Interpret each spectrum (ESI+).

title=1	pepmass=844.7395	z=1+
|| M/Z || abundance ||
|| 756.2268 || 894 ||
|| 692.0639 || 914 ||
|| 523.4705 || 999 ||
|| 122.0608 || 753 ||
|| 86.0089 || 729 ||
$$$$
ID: Tentative composition C53H98NO6+.

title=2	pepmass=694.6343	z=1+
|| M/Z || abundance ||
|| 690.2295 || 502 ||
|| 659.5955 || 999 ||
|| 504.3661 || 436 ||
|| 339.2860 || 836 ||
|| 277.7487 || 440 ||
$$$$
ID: C43H84NO5+; most likely C43H80O5 as [M+NH4]+. No structure assigned. Much of the strong signal is not assigned to this ion.

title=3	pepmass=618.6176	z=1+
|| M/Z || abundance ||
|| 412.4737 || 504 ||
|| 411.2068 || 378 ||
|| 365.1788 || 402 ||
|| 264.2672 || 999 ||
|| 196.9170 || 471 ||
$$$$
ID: Tentative composition C41H80NO2+. Much of the strong signal is not assigned to this ion.

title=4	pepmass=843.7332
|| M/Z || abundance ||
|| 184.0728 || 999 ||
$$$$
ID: Likely the lipid SM 44:1;O2 (C49H99N2O6P, [M+H]+). Confidence 0.82.
Fragment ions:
184.0728 C5H15NO4P+

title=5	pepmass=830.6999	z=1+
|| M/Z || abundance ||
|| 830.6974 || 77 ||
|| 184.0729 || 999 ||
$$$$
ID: Likely the lipid PC O-40:1 (C48H96NO7P, [M+H]+). A better scan would help confirm this. Confidence 0.87.
Fragment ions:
830.6974 C48H97NO7P+ precursor
184.0729 C5H15NO4P+

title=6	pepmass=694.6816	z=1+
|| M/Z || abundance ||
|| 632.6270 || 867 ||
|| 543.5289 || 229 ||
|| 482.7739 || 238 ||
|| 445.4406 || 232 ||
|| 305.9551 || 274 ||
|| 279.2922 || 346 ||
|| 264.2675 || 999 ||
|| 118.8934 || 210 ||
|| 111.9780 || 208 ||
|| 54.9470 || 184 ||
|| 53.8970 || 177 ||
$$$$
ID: Reads as inorganic or metal-containing ion. Confidence 0.65.

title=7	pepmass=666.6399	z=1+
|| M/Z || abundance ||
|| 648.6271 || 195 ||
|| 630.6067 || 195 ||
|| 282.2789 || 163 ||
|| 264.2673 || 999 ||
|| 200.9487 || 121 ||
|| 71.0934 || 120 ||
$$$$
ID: A weak lead: Cer 42:1;O3, C42H83NO4, [M+H]+. Confidence 0.59.
Fragment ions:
648.6271 C42H82NO3+ loss of H2O
282.2789 C18H36NO+
264.2673 C18H34N+

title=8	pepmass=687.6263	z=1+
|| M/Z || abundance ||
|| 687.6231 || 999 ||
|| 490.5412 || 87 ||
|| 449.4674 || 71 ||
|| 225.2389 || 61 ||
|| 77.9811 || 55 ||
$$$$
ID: Tentative composition C43H84NaO4+. This ion alone may not settle the call.

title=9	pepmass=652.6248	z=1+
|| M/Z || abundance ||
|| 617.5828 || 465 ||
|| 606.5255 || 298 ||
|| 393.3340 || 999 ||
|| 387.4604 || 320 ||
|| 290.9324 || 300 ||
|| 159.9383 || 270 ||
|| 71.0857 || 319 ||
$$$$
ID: Tentative composition C41H82NO4+. Much of the strong signal is not assigned to this ion.

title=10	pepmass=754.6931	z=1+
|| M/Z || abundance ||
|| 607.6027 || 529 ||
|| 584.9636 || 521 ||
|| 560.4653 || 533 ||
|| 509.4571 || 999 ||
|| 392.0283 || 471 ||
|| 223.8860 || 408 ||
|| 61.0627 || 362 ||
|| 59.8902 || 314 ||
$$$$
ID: C46H92NO6+; most likely C46H88O6 as [M+NH4]+. No structure assigned. Much of the strong signal is not assigned to this ion.

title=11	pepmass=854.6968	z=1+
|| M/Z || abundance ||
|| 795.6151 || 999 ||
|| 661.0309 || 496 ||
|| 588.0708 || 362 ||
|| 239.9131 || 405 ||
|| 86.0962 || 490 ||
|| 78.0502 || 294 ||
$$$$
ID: The ion is C48H98NNaO7P+. This ion alone may not settle the call.

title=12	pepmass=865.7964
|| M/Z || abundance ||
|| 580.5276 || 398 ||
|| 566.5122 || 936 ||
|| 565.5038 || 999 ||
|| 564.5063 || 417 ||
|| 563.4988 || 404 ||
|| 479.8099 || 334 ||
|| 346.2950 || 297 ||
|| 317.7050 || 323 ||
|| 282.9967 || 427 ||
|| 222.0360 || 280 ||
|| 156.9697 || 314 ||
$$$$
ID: Tentative composition C53H105N2O6+. Confidence 0.82.
Fragment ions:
580.5276 C36H70NO4+
566.5122 C35H68NO4+
563.4988 C31H67N2O6+
346.2950 C19H40NO4+

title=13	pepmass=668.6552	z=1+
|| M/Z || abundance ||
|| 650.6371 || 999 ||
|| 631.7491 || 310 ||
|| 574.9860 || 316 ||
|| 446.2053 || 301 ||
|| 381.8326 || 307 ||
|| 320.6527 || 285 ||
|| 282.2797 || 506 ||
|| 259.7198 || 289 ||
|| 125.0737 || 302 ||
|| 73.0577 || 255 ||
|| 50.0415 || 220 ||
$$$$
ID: Tentative composition C42H86NO4+. Much of the strong signal is not assigned to this ion.

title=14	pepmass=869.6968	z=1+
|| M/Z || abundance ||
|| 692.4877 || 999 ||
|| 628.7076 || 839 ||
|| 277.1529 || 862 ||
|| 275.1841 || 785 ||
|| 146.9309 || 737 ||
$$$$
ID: Tentative composition C53H98KO6+. This ion alone may not settle the call. Much of the strong signal is not assigned to this ion.

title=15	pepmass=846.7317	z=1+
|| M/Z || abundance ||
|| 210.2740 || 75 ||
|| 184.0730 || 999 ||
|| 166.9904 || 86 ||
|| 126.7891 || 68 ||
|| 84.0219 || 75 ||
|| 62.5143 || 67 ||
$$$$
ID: C49H101NO7P+; most likely C49H100NO7P as [M+H]+. No structure assigned. Confidence 0.81.
Fragment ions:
184.0730 C5H15NO4P+

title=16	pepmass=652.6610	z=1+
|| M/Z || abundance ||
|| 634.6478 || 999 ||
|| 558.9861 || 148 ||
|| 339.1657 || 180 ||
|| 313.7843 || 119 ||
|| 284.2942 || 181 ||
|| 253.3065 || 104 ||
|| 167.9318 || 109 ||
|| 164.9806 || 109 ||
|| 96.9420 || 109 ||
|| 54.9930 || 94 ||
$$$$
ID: C42H86NO3+; most likely C42H85NO3 as [M+H]+. No structure assigned. Class: Sphingolipids. Confidence 0.87.
Fragment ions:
634.6478 C42H84NO2+ loss of H2O
284.2942 C18H38NO+

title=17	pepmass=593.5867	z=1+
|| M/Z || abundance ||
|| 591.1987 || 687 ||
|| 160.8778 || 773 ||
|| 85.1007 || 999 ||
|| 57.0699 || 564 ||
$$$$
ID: Tentative composition C39H77O3+.
Fragment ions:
85.1007 C6H13+
57.0699 C4H9+

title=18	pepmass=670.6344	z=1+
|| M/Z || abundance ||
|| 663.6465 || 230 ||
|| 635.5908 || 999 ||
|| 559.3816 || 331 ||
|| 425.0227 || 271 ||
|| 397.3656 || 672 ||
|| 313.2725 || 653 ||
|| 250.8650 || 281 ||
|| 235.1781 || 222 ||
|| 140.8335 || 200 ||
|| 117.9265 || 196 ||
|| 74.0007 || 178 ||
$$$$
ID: Tentative composition C41H84NO5+.

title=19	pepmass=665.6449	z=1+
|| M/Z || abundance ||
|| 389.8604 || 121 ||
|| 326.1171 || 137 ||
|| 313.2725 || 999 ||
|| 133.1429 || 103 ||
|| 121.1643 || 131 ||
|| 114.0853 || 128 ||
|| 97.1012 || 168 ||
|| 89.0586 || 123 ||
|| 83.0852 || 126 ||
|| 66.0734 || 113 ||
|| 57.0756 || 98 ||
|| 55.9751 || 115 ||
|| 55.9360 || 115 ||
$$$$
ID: Tentative composition C43H85O4+. Confidence 0.74.
Fragment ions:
313.2725 C19H37O3+
97.1012 C7H13+
83.0852 C6H11+

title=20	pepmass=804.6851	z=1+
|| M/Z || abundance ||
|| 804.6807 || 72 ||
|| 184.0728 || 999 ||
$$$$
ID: C46H95NO7P+; most likely C46H94NO7P as [M+H]+. No structure assigned. Class: Glycerophospholipids. Confidence 0.89.
Fragment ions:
804.6807 C46H95NO7P+ precursor
184.0728 C5H15NO4P+

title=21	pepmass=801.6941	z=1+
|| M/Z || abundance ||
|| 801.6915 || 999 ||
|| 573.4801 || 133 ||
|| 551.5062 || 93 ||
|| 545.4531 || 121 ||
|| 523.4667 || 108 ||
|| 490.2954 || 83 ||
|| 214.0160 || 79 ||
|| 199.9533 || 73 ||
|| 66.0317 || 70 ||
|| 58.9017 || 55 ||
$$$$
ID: Tentative composition C49H94NaO6+.

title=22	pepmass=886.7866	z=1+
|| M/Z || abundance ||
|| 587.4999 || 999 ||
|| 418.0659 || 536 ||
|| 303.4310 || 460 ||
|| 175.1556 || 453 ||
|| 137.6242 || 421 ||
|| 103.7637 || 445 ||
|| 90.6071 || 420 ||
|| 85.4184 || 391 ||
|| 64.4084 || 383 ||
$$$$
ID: The ion is C56H104NO6+. Much of the strong signal is not assigned to this ion.

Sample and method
Organism: Homo sapiens
Instrument: Thermo Q Exactive Orbitrap
Run details: strain: CWR22res; extract: butanol-methanol 1:1; material: prostate cancer cells; genotype: THEM6 overexpression; chromatography: Reversed phase; Acquity CSH C18 (100 x 2.1mm, 1.7um); condition: CWR22res_T6_OE
Study: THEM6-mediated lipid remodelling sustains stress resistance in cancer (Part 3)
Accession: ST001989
